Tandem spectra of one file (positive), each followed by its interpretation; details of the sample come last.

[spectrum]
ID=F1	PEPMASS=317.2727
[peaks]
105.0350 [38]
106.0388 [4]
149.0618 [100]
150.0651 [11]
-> The ion is C18H37O4+. A better scan would help confirm this. Much of the strong signal is not assigned to this ion. It comes off at 374 s.

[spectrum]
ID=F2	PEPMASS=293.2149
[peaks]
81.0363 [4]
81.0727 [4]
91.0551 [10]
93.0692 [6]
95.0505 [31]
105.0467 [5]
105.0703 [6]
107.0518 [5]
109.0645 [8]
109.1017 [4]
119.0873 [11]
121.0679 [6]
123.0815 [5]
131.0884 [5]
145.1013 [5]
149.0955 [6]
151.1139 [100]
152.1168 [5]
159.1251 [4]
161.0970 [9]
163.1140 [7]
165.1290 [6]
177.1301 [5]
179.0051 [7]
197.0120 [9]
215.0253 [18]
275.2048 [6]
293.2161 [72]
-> Candidate ion formulas, none certain: C18H29O3+ 0.53; C15H33O3S+ 0.11. Under C18H29O3+: assigned ions: 151.1139 C10H15O+, 95.0505 C6H7O+. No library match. It comes off at 375 s.

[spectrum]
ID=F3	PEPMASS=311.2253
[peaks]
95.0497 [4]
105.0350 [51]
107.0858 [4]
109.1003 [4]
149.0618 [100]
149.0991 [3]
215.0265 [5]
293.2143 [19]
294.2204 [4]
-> Losses from the precursor: H2O to 293.2143. The ion is C18H31O4+. A better scan would help confirm this. Estimated probability 0.91. It comes off at 376 s.

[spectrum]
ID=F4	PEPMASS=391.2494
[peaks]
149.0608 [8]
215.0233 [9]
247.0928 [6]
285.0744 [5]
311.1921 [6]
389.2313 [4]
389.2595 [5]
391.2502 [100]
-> Best ion formula, uncertain: C23H35O5+. A better scan would help confirm this. It comes off at 379 s.

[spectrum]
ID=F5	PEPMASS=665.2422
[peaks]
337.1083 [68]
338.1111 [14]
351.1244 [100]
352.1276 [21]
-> Candidate ion formulas, none certain: C32H41O15+ 0.40. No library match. It comes off at 381 s.

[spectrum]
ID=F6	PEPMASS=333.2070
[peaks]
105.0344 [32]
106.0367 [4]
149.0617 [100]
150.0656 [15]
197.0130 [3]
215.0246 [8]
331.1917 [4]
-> Best ion formula, uncertain: C18H30NaO4+. Another ion of the same compound would help confirm this. Estimated probability 0.79. It comes off at 383 s.

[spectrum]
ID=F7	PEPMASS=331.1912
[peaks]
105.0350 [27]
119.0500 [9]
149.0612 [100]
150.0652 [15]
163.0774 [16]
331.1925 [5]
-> Fragment formulas: 163.0774 C10H11O2+, 149.0612 C9H9O2+, 105.0350 C7H5O+. Tentatively 2-(2-heptoxyethoxy)ethyl benzoate, CCCCCCCOCCOCCOC(=O)c1ccccc1 (C18H28O4, [M+Na]+). Estimated probability 0.58. It comes off at 384 s.
Candidates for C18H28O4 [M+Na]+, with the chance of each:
- 58% 2-(2-heptoxyethoxy)ethyl benzoate, CCCCCCCOCCOCCOC(=O)c1ccccc1
- 42% not listed

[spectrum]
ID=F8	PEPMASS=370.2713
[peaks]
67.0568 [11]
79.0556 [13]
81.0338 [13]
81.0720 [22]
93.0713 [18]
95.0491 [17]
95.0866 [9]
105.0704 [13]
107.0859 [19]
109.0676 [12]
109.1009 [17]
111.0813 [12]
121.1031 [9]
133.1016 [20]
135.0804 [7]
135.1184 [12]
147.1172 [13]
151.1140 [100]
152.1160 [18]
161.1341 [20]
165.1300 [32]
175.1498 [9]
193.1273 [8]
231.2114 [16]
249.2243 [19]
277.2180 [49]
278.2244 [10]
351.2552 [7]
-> Fragments with one fitting formula: 135.1184 C10H15+, 121.1031 C9H13+, 95.0866 C7H11+, 93.0713 C7H9+, 79.0556 C6H7+. No formula scored well. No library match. It comes off at 384 s.

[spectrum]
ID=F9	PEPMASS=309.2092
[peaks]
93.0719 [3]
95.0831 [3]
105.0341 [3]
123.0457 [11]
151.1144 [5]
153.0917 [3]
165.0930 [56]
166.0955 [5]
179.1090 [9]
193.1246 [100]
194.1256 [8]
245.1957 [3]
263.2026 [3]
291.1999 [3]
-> Likely formula C18H28O4 ([M+H]+, ion C18H29O4+). A better scan would help confirm this. Estimated probability 0.74. It comes off at 385 s.

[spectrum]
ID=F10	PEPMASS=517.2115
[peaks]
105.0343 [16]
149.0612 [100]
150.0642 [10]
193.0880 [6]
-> Assigned ions: 193.0880 C11H13O3+, 149.0612 C9H9O2+, 105.0343 C7H5O+. Best ion formula, uncertain: C27H33O10+. Estimated probability 0.90. It comes off at 388 s.

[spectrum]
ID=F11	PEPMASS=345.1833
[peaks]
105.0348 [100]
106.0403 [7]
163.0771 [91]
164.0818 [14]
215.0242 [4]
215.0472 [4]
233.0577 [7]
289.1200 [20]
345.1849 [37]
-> Losses from the precursor: C4H8 to 289.1200. Best ion formula, uncertain: C15H31NaO5P+. A better scan would help confirm this. Estimated probability 0.72. It comes off at 388 s.
Candidates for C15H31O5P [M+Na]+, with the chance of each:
- 29% butyl 3-dibutoxyphosphorylpropanoate, CCCCOC(=O)CCP(=O)(OCCCC)OCCCC
- 4% butyl 2-dibutoxyphosphorylpropanoate, CCCCOC(=O)C(C)P(=O)(OCCCC)OCCCC
- 67% not listed

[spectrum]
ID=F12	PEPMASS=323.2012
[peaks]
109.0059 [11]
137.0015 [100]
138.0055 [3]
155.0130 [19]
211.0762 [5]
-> Main product ions: 137.0015 C3H6O4P+, 109.0059 C2H6O3P+. Likely butyl 3-dibutoxyphosphorylpropanoate, CCCCOC(=O)CCP(=O)(OCCCC)OCCCC (C15H31O5P, [M+H]+). Estimated probability 0.71. It comes off at 388 s.
Candidates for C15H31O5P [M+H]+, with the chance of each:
- 71% butyl 3-dibutoxyphosphorylpropanoate, CCCCOC(=O)CCP(=O)(OCCCC)OCCCC
- 29% not listed

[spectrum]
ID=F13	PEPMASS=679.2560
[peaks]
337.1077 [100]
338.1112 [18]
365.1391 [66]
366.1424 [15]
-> Best ion formula, uncertain: C38H40NaO10+. Another ion of the same compound would help confirm this. Estimated probability 0.57. It comes off at 394 s.

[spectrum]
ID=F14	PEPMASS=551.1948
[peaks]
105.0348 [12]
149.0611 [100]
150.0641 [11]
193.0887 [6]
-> The ion is C30H31O10+. A better scan would help confirm this. Estimated probability 0.96. It comes off at 402 s.

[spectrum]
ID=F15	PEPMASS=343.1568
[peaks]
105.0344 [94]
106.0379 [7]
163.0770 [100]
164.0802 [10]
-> Peaks explained: 163.0770 C10H11O2+, 105.0344 C7H5O+. Tentatively Di(propylene glycol) dibenzoate, CC(COCC(C)OC(=O)c1ccccc1)OC(=O)c1ccccc1 (C20H22O5, [M+H]+). Estimated probability 0.61. It comes off at 403 s.
Candidates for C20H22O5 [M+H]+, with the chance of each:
- 61% Di(propylene glycol) dibenzoate, CC(COCC(C)OC(=O)c1ccccc1)OC(=O)c1ccccc1
- 11% 2-(2-benzoyloxypropoxy)propyl benzoate, CC(COC(=O)c1ccccc1)OCC(C)OC(=O)c1ccccc1
- 10% 3-(3-benzoyloxypropoxy)propyl benzoate, O=C(OCCCOCCCOC(=O)c1ccccc1)c1ccccc1
- 9% 2-(1-benzoyloxypropan-2-yloxy)propyl benzoate, CC(COC(=O)c1ccccc1)OC(C)COC(=O)c1ccccc1
- 9% not listed

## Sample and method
Source: Homo sapiens
Mass spectrometer: maXis
Preparation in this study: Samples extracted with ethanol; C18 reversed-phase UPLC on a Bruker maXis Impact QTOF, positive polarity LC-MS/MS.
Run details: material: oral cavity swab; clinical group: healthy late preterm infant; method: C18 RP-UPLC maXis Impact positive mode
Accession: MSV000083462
